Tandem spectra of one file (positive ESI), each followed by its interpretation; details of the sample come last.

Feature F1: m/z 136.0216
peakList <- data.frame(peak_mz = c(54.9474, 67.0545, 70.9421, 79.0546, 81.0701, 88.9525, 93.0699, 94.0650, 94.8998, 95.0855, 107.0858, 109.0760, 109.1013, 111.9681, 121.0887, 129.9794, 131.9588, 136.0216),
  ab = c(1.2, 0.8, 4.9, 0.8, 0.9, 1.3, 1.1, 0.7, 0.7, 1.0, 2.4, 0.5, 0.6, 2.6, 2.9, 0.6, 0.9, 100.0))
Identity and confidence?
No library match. Formula: undetermined. RT = 2.6 min

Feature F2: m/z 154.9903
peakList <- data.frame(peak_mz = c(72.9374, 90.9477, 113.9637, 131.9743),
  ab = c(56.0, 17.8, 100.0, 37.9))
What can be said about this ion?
Likely inorganic or metal-containing ion. Estimated probability 0.80. RT = 2.7 min

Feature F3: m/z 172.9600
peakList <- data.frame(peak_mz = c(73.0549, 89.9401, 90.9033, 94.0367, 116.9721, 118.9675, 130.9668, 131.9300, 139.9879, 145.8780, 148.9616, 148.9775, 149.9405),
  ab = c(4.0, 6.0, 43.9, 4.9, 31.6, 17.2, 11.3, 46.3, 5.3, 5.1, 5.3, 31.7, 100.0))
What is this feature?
Likely inorganic or metal-containing ion. Estimated probability 0.80. RT = 2.7 min

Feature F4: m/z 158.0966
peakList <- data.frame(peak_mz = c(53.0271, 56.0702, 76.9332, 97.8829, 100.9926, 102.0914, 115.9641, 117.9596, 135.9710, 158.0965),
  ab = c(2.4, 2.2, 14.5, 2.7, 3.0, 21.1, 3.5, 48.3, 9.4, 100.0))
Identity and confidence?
Likely inorganic or metal-containing ion. Estimated probability 0.80. RT = 2.7 min

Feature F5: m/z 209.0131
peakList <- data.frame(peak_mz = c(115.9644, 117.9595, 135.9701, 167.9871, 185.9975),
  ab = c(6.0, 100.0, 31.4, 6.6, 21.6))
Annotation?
Likely inorganic or metal-containing ion. Estimated probability 0.80. RT = 2.7 min

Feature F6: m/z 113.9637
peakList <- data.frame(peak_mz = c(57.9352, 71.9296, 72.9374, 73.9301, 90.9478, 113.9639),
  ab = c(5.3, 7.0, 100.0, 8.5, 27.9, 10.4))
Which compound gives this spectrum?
Likely inorganic or metal-containing ion. Estimated probability 0.80. RT = 2.7 min

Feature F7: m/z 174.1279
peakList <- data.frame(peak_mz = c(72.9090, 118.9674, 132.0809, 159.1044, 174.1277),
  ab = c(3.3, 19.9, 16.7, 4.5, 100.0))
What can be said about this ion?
Likely formula C12H15N ([M+H]+, ion C12H16N+). RT = 2.8 min

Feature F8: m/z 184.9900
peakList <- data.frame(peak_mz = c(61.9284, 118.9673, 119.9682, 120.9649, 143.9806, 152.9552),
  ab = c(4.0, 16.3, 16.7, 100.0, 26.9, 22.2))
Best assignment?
Likely inorganic or metal-containing ion. Estimated probability 0.80. RT = 2.8 min

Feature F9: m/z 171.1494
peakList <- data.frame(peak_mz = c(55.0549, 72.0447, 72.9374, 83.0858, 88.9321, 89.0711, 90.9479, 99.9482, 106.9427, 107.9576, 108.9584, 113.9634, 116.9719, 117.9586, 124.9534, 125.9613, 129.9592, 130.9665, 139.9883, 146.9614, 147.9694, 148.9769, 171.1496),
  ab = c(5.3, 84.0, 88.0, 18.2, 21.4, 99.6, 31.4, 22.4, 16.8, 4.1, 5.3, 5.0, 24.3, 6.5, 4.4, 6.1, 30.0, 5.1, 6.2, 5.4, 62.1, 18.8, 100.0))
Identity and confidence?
Tentative composition C9H19N2O+. The call may need more than this one scan. RT = 3.0 min

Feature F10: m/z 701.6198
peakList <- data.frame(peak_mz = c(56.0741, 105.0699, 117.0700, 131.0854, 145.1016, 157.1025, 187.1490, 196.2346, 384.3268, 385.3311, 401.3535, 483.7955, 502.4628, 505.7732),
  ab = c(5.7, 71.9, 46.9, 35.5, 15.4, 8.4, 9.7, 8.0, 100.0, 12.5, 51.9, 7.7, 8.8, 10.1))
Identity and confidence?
Tentative composition C44H81N2O4+. Estimated probability 0.67. RT = 3.0 min.
Chance of each structure for C44H80N2O4 [M+H]+: CCCCCCC(O)CCCCCCCCCCC(=O)NCc1cccc(CNC(=O)CCCCCCCCCCC(O)CCCCCC)c1 0.35; not listed 0.65
Fragment ions: 105.0699: C8H9+; 117.0700: C9H9+; 131.0854: C10H11+; 145.1016: C11H13+; 187.1490: C14H19+; 384.3268: C26H42NO+; 401.3535: C26H45N2O+; 502.4628: C33H60NO2+

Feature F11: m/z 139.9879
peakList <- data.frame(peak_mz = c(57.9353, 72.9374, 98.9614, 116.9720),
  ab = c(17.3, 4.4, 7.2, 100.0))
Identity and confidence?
Likely inorganic or metal-containing ion. Estimated probability 0.80. RT = 3.0 min

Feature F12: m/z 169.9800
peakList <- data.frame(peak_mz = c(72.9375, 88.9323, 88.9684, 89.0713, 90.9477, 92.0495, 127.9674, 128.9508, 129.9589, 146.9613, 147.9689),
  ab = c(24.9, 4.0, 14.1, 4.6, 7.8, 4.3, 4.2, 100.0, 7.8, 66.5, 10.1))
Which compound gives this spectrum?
Likely inorganic or metal-containing ion. Estimated probability 0.80. RT = 3.0 min

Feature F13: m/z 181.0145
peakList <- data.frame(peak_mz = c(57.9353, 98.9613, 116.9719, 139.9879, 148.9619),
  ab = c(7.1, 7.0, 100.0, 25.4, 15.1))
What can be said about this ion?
Likely inorganic or metal-containing ion. Estimated probability 0.80. RT = 3.0 min

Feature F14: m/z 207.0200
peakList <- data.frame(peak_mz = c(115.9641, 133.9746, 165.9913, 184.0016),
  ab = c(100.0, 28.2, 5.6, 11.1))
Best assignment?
Likely inorganic or metal-containing ion. This scan alone may not settle the call. Estimated probability 0.78. RT = 3.1 min

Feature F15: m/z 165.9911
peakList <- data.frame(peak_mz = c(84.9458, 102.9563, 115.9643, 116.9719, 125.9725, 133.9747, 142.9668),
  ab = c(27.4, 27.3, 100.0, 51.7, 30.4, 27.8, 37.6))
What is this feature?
Likely inorganic or metal-containing ion. Estimated probability 0.80. RT = 3.1 min

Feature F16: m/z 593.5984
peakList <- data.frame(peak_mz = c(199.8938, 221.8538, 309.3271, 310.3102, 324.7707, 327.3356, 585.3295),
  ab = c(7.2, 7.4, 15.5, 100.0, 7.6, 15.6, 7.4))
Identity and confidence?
Tentatively CCCCCCCCCCCCCCCCCC(=O)NCCNC(=O)CCCCCCCCCCCCCCCCC or a related isomer (C38H76N2O2, [M+H]+). Likely class: Fatty Acyls. Estimated probability 0.52. RT = 3.2 min.
Chance of each structure for C38H76N2O2 [M+H]+: CCCCCCCCCCCCCCCCCC(=O)NCCNC(=O)CCCCCCCCCCCCCCCCC 0.43; not listed 0.57
Fragment ions: 309.3271: C20H41N2+; 310.3102: C20H40NO+; 327.3356: C20H43N2O+

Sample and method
Instrument: Q Exactive
Sample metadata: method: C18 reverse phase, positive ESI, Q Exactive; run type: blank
Dataset: ABX 3D Mouse Plates 17-21
Repository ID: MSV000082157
